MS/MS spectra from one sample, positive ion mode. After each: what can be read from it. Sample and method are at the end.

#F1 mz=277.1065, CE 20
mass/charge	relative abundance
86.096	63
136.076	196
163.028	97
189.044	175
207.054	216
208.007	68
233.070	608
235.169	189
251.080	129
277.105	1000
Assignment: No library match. Formula: undetermined. By mass alone: 136.076 C8H10NO+, 86.096 C5H12N+. Often a marker: 136.076 (tyrosine immonium); isomers are possible.

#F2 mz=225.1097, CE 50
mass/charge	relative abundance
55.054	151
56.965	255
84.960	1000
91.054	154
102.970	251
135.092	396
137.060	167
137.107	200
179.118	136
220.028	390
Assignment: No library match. Formula: undetermined. By mass alone: 135.092 C8H11N2+, 55.054 C4H7+.

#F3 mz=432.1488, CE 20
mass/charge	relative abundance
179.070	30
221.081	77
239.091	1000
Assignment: Ion C18H26NO11+, likely [M+NH4]+ of C18H22O11; structure open. This scan alone may not settle the call. Confidence 0.74.

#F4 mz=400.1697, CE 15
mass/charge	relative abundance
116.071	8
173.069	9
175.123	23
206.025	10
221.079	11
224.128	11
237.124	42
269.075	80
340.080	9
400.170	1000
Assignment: Assigned ions: 269.075 C15H13N2OS+, 237.124 C12H17N2O3+. Ion C21H26N3O3S+, likely [M+H]+ of C21H25N3O3S; structure open. Confidence 0.75.
Candidates for C21H25N3O3S [M+H]+, with the chance of each: 26% Quetiapine Sulfoxide, [O-][S+]1c2ccccc2N=C(N2CCN(CCOCCO)CC2)c2ccccc21; 22% 7-Hydroxy Quetiapine, OCCOCCN1CCN(C2=Nc3ccc(O)cc3Sc3ccccc32)CC1; 52% other

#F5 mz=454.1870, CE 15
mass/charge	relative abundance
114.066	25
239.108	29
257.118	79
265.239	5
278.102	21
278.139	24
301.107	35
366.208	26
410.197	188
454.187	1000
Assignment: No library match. Candidate ion formulas, none certain: C18H28N7O5S+ 0.14. Neutral losses: CO2 to 410.197. By mass alone: 114.066 C4H8N3O+.

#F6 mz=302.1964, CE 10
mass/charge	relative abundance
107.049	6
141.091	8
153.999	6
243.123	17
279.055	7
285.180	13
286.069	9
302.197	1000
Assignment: Tentative composition C15H28NO5+.

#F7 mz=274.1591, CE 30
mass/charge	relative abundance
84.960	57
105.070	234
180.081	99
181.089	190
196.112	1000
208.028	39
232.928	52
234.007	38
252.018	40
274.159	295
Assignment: Ion C20H20N+, likely [M+H]+ of C20H19N; structure open. This scan alone may not settle the call. Confidence 0.92.
Candidates for C20H19N [M+H]+, with the chance of each: 36% N-phenyl-2-(1-phenylethyl)aniline, CC(c1ccccc1)c1ccccc1Nc1ccccc1; 7% CC(c1ccccc1)c1cccc(-c2ccccc2)c1N (in silico); 57% other

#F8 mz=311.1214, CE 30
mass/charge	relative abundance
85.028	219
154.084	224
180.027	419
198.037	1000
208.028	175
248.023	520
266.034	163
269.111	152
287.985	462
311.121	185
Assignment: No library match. Formula: undetermined. Neutral losses: C2H2O to 269.111. By mass alone: 85.028 C4H5O2+.

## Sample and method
Source given for the study: Homo sapiens
Data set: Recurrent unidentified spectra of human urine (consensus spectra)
